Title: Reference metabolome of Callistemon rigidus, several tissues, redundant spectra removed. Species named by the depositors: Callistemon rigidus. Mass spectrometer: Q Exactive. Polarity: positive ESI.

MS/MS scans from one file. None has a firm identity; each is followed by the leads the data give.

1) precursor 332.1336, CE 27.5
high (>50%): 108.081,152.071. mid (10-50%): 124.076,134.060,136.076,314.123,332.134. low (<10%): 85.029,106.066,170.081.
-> [M+H]+ of C14H21NO8; a weak lead is Pyridoxine + O-Hex, Cc1ncc(COC2OC(CO)C(O)C(O)C2O)c(CO)c1O or something close to it.
Chance of each structure for C14H21NO8 [M+H]+: 0.24 Pyridoxine + O-Hex, Cc1ncc(COC2OC(CO)C(O)C(O)C2O)c(CO)c1O; 0.06 Cc1ncc(COCC2OC(O)C(O)C(O)C2O)c(CO)c1O; 0.04 Cc1ncc(COC2(CO)OC(CO)C(O)C2O)c(CO)c1O; 0.66 other
Annotated peaks: 332.134: precursor; 314.123: C14H20NO7+ loss of H2O; 170.081: C8H12NO3+ loss of C6H10O5; 152.071: C8H10NO2+ loss of C6H12O6; 136.076: C8H10NO+ loss of C6H12O7; 134.060: C8H8NO+ loss of C6H14O7; 124.076: C7H10NO+; 108.081: C7H10N+; 106.066: C7H8N+; 85.029: C4H5O2+

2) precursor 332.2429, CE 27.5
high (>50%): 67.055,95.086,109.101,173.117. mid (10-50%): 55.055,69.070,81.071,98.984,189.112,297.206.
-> Best ion formula, uncertain: C17H34NO5+.
Annotated peaks: 297.206: C17H29O4+ loss of H2O + NH3; 189.112: C9H17O4+ loss of C8H17NO; 173.117: C9H17O3+ loss of C8H17NO2; 109.101: C8H13+; 95.086: C7H11+; 81.071: C6H9+; 69.070: C5H9+; 67.055: C5H7+; 55.055: C4H7+

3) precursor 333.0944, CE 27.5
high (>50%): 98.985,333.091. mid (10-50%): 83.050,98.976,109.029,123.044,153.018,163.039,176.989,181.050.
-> By mass alone: 123.044 C7H7O2+, 109.029 C6H5O2+. Formula: undetermined. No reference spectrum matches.

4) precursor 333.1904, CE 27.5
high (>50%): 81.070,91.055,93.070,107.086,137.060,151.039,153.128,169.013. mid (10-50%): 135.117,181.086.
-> Best ion formula, uncertain: C16H29O7+.
Annotated peaks: 181.086: C10H13O3+ loss of C6H16O4; 169.013: C7H5O5+ loss of C9H24O2; 153.128: C10H17O+ loss of C6H12O6; 151.039: C8H7O3+ loss of C8H22O4; 137.060: C8H9O2+ loss of C8H20O5; 135.117: C10H15+ loss of C6H14O7; 107.086: C8H11+; 93.070: C7H9+; 91.055: C7H7+; 81.070: C6H9+

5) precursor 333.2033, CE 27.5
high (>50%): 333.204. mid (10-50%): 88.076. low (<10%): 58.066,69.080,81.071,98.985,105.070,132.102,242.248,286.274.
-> By mass alone: 132.102 C6H14NO2+, 105.070 C8H9+, 88.076 C4H10NO+, 81.071 C6H9+. Formula: undetermined. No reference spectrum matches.

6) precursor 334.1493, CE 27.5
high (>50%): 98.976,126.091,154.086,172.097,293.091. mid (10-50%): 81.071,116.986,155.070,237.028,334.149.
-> C14H24NO8+; most likely C14H23NO8 as [M+H]+. No structure assigned.
Annotated peaks: 334.149: precursor; 172.097: C8H14NO3+ loss of C6H10O5; 155.070: C8H11O3+ loss of C6H13NO5; 154.086: C8H12NO2+ loss of C6H12O6; 126.091: C7H12NO+; 81.071: C6H9+

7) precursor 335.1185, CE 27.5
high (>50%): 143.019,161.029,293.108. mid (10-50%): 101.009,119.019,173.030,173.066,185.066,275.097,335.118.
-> Neutral losses: C2H2O to 293.108, C2H4O2 to 275.097, C6H10O5 to 173.066. Formula: undetermined. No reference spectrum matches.

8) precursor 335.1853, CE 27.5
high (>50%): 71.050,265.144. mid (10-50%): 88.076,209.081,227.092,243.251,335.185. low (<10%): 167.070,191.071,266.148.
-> C19H27O5+; most likely C19H26O5 as [M+H]+. No structure assigned.
Annotated peaks: 335.185: precursor; 265.144: C15H21O4+ loss of C4H6O; 227.092: C11H15O5+ loss of C8H12; 209.081: C11H13O4+ loss of C8H14O; 191.071: C11H11O3+ loss of C8H16O2; 167.070: C9H11O3+ loss of C10H16O2; 71.050: C4H7O+

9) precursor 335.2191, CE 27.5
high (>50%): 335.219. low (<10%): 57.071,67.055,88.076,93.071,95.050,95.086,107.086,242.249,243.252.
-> Best ion formula, uncertain: C18H32NaO4+. This spectrum alone may not be enough to confirm it.
Annotated peaks: 335.219: precursor; 107.086: C8H11+; 95.086: C7H11+; 95.050: C6H7O+; 93.071: C7H9+; 67.055: C5H7+; 57.071: C4H9+

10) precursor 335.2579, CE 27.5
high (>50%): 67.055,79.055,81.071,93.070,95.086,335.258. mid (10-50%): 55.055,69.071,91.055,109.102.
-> Tentatively the lipid MG 18:3 (C21H36O4, [M+H-H2O]+).
Annotated peaks: 335.258: precursor; 109.102: C8H13+; 95.086: C7H11+; 93.070: C7H9+; 91.055: C7H7+; 81.071: C6H9+; 79.055: C6H7+; 69.071: C5H9+; 67.055: C5H7+; 55.055: C4H7+

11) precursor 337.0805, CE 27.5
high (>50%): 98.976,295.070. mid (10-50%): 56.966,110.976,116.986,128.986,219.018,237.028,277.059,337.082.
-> Reads as calcium adduct ion (CaC11H21O9+).

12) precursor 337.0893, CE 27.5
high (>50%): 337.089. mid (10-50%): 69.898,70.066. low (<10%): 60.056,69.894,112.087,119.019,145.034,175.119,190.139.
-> By mass alone: 112.087 C5H10N3+. Formula: undetermined. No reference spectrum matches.

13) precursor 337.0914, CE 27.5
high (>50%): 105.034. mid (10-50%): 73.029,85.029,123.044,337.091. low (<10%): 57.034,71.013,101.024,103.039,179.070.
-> Best ion formula, uncertain: C16H17O8+.
Annotated peaks: 337.091: precursor; 179.070: C10H11O3+ loss of C6H6O5; 123.044: C7H7O2+; 105.034: C7H5O+; 103.039: C4H7O3+; 101.024: C4H5O3+; 85.029: C4H5O2+; 73.029: C3H5O2+; 71.013: C3H3O2+; 57.034: C3H5O+

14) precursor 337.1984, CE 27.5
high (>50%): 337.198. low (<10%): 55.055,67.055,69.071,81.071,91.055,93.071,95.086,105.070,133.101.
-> By mass alone: 133.101 C10H13+, 105.070 C8H9+, 95.086 C7H11+, 93.071 C7H9+, 91.055 C7H7+, 81.071 C6H9+. Possible markers: 91.055 (benzyl or tropylium). Formula: undetermined. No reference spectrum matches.

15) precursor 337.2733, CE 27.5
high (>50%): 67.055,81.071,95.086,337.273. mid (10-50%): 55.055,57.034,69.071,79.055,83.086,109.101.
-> Likely the lipid MG 18:2 (C21H38O4, [M+H-H2O]+).
Annotated peaks: 337.273: precursor; 109.101: C8H13+; 95.086: C7H11+; 83.086: C6H11+; 81.071: C6H9+; 79.055: C6H7+; 69.071: C5H9+; 67.055: C5H7+; 57.034: C3H5O+; 55.055: C4H7+

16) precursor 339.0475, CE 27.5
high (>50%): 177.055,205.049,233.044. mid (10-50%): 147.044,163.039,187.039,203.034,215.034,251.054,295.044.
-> Best ion formula, uncertain: C16H12NaO7+.
Chance of each structure for C16H12O7 [M+Na]+: 0.10 6-Methoxyluteolin, COc1c(O)cc2oc(-c3ccc(O)c(O)c3)cc(=O)c2c1O; 0.08 Pedalitin, COc1cc2oc(-c3ccc(O)c(O)c3)cc(=O)c2c(O)c1O; 0.82 other
Annotated peaks: 251.054: C12H11O6+ loss of C4HNaO; 233.044: C12H9O5+ loss of C4H3NaO2; 215.034: C12H7O4+ loss of C4H5NaO3; 205.049: C11H9O4+ loss of C5H3NaO3; 203.034: C11H7O4+ loss of C5H5NaO3; 187.039: C11H7O3+ loss of C5H5NaO4; 177.055: C10H9O3+ loss of C6H3NaO4; 163.039: C9H7O3+ loss of C7H5NaO4; 147.044: C9H7O2+ loss of C7H5NaO5

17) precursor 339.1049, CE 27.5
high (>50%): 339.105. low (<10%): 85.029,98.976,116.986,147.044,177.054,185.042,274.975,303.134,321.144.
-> Best ion formula, uncertain: C14H20NaO8+.

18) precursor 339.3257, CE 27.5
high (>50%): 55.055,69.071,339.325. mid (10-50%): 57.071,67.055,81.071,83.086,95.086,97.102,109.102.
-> [M+H-H2O]+ of C22H44O3; a weak lead is 8-hydroxydocosanoic acid, CCCCCCCCCCCCCCC(O)CCCCCCC(=O)O or something close to it.
Annotated peaks: 339.325: precursor; 109.102: C8H13+; 97.102: C7H13+; 95.086: C7H11+; 83.086: C6H11+; 81.071: C6H9+; 69.071: C5H9+; 67.055: C5H7+; 57.071: C4H9+; 55.055: C4H7+

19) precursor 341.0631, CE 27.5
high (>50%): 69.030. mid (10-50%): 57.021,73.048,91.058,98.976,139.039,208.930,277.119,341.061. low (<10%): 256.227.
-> By mass alone: 139.039 C7H7O3+. Formula: undetermined. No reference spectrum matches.

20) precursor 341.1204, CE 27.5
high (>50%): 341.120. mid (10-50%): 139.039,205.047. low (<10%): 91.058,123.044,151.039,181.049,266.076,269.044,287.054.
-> Best ion formula, uncertain: C14H22NaO8+.
Chance of each structure for C14H22O8 [M+Na]+: 0.20 Acetyltriethyl citrate, CCOC(=O)CC(CC(=O)OCC)(OC(C)=O)C(=O)OCC; 0.80 other
Annotated peaks: 341.120: precursor; 266.076: C11H15NaO6+•; 205.047: C9H10NaO4+ loss of C5H12O4; 181.049: C9H9O4+ loss of C5H13NaO4; 151.039: C8H7O3+ loss of C6H15NaO5; 139.039: C7H7O3+; 123.044: C7H7O2+

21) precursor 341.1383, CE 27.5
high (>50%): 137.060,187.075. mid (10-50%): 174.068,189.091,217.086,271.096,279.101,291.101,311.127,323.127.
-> Likely pinoresinol, COc1cc(C2OCC3C(c4ccc(O)c(OC)c4)OCC23)ccc1O (C20H22O6, [M+H-H2O]+).
Chance of each structure for C20H22O6 [M+H-H2O]+: 0.71 pinoresinol, COc1cc(C2OCC3C(c4ccc(O)c(OC)c4)OCC23)ccc1O; 0.08 COc1cc(C2c3cc(O)c(OC)cc3CC3C(O)OCC23)ccc1O; 0.07 COc1cc(C2c3cc(O)c(OC)cc3C(O)C3COCC23)ccc1O; 0.14 other
Annotated peaks: 323.127: C20H19O4+ loss of H2O; 311.127: C19H19O4+ loss of CH2O; 291.101: C19H15O3+ loss of CH6O2; 279.101: C18H15O3+ loss of C2H6O2; 271.096: C16H15O4+ loss of C4H6O; 217.086: C13H13O3+ loss of C7H8O2; 189.091: C12H13O2+ loss of C8H8O3; 187.075: C12H11O2+ loss of C8H10O3; 174.068: C11H10O2+•; 137.060: C8H9O2+

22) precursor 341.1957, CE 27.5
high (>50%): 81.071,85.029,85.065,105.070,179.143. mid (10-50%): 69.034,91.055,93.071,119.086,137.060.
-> C18H29O6+; most likely C18H28O6 as [M+H]+. No structure assigned.
Annotated peaks: 179.143: C12H19O+ loss of C6H10O5; 137.060: C8H9O2+; 119.086: C9H11+; 105.070: C8H9+; 93.071: C7H9+; 91.055: C7H7+; 85.065: C5H9O+; 85.029: C4H5O2+; 81.071: C6H9+; 69.034: C4H5O+

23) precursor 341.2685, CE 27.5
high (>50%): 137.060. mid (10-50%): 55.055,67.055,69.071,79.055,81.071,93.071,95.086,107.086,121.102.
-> C20H37O4+; most likely C20H36O4 as [M+H]+. No structure assigned.
Annotated peaks: 137.060: C8H9O2+; 121.102: C9H13+; 107.086: C8H11+; 95.086: C7H11+; 93.071: C7H9+; 81.071: C6H9+; 79.055: C6H7+; 69.071: C5H9+; 67.055: C5H7+; 55.055: C4H7+

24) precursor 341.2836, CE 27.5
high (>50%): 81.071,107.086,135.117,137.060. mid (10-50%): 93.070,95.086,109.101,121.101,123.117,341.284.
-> Composition C24H37O+; not identified further.
Annotated peaks: 341.284: precursor; 135.117: C10H15+; 123.117: C9H15+; 121.101: C9H13+; 109.101: C8H13+; 107.086: C8H11+; 95.086: C7H11+; 93.070: C7H9+; 81.071: C6H9+

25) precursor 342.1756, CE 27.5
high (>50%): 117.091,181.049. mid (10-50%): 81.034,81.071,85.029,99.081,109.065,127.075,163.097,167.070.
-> By mass alone: 163.097 C7H15O4+, 127.075 C7H11O2+, 117.091 C6H13O2+, 109.065 C7H9O+, 99.081 C6H11O+, 85.029 C4H5O2+, 81.034 C5H5O+. Formula: undetermined. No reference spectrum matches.

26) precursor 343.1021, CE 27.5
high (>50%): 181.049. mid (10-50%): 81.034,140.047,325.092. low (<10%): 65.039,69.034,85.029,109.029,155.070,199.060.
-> [M+H-H2O]+ of C15H20O10; a weak lead is COc1cc(C(=O)OCC2OC(O)C(O)C(O)C2O)cc(OC)c1O or something close to it. Class: Tannins.
Chance of each structure for C15H20O10 [M+H-H2O]+: 0.58 COc1cc(C(=O)OCC2OC(O)C(O)C(O)C2O)cc(OC)c1O; 0.05 Benzoic acid + 1O, 2MeO, O-Hex, COc1cc(C(=O)OC2OC(CO)C(O)C(O)C2O)cc(OC)c1O; 0.37 other
Annotated peaks: 325.092: C15H17O8+ loss of H2O; 199.060: C9H11O5+ loss of C6H8O4; 181.049: C9H9O4+ loss of C6H10O5; 155.070: C8H11O3+ loss of C7H8O6; 140.047: C7H8O3+•; 109.029: C6H5O2+; 85.029: C4H5O2+; 81.034: C5H5O+; 69.034: C4H5O+; 65.039: C5H5+

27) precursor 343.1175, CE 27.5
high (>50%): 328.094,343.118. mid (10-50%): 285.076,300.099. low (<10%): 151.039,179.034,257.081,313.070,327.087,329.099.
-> Likely COc1cc(OC)c2c(=O)cc(-c3ccc(OC)c(OC)c3)oc2c1 or a close isomer (C19H18O6, [M+H]+).
Chance of each structure for C19H18O6 [M+H]+: 0.41 COc1cc(OC)c2c(=O)cc(-c3ccc(OC)c(OC)c3)oc2c1; 0.59 other
Annotated peaks: 343.118: precursor; 328.094: C18H16O6+•; 327.087: C18H15O6+ loss of CH4; 313.070: C17H13O6+ loss of C2H6; 300.099: C17H16O5+•; 285.076: C16H13O5+ loss of C3H6O; 257.081: C15H13O4+ loss of C4H6O2

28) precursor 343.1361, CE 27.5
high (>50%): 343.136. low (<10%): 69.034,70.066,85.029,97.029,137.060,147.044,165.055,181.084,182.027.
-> Neutral losses: C6H10O5 to 181.084. By mass alone: 137.060 C8H9O2+, 97.029 C5H5O2+, 85.029 C4H5O2+. Formula: undetermined. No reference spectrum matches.

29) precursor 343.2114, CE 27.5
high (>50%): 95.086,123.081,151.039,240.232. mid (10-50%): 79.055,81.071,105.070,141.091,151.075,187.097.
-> Best ion formula, uncertain: C18H31O6+.
Annotated peaks: 187.097: C9H15O4+ loss of C9H16O2; 151.075: C9H11O2+ loss of C9H20O4; 151.039: C8H7O3+ loss of C10H24O3; 141.091: C8H13O2+; 123.081: C8H11O+; 105.070: C8H9+; 95.086: C7H11+; 81.071: C6H9+; 79.055: C6H7+

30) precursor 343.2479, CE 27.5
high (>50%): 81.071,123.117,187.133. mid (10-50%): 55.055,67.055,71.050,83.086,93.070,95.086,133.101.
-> C19H35O5+; most likely C19H34O5 as [M+H]+. No structure assigned.
Annotated peaks: 187.133: C10H19O3+ loss of C9H16O2; 133.101: C10H13+; 123.117: C9H15+; 95.086: C7H11+; 93.070: C7H9+; 83.086: C6H11+; 81.071: C6H9+; 71.050: C4H7O+; 67.055: C5H7+; 55.055: C4H7+

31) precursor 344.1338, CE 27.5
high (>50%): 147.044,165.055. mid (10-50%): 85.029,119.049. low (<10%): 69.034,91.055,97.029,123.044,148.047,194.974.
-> [M+NH4]+ of C15H18O8; a weak lead is Coumaroyl Hexoside, O=C(C=Cc1ccc(O)cc1)OC1OC(CO)C(O)C(O)C1O or something close to it.
Chance of each structure for C15H18O8 [M+NH4]+: 0.54 Coumaroyl Hexoside, O=C(C=Cc1ccc(O)cc1)OC1OC(CO)C(O)C(O)C1O; 0.05 O=C(C=Cc1ccccc1O)OC1OC(CO)C(O)C(O)C1O; 0.04 O=C(C=Cc1ccc(O)cc1)OCC1OC(O)C(O)C(O)C1O; 0.04 O=C(O)C=Cc1ccc(OC2OC(CO)C(O)C(O)C2O)cc1; 0.33 other
Annotated peaks: 165.055: C9H9O3+ loss of C6H13NO5; 147.044: C9H7O2+ loss of C6H15NO6; 123.044: C7H7O2+; 119.049: C8H7O+; 97.029: C5H5O2+; 91.055: C7H7+; 85.029: C4H5O2+; 69.034: C4H5O+

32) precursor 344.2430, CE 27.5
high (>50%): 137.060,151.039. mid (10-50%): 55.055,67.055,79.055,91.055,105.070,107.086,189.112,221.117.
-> Best ion formula, uncertain: C18H34NO5+.
Annotated peaks: 189.112: C9H17O4+ loss of C9H17NO; 151.039: C8H7O3+ loss of C10H27NO2; 137.060: C8H9O2+; 107.086: C8H11+; 105.070: C8H9+; 91.055: C7H7+; 79.055: C6H7+; 67.055: C5H7+; 55.055: C4H7+

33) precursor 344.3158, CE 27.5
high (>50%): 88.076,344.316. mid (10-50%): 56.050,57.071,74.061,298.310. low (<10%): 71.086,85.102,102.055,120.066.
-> C20H42NO3+; most likely C20H41NO3 as [M+H]+. No structure assigned.
Annotated peaks: 344.316: precursor; 298.310: C19H40NO+ loss of CH2O2; 120.066: C4H10NO3+; 102.055: C4H8NO2+; 88.076: C4H10NO+; 74.061: C3H8NO+; 71.086: C5H11+; 57.071: C4H9+; 56.050: C3H6N+

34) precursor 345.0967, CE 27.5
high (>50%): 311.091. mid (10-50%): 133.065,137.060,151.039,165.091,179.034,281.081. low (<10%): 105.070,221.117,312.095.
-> Composition C18H17O7+; not identified further.
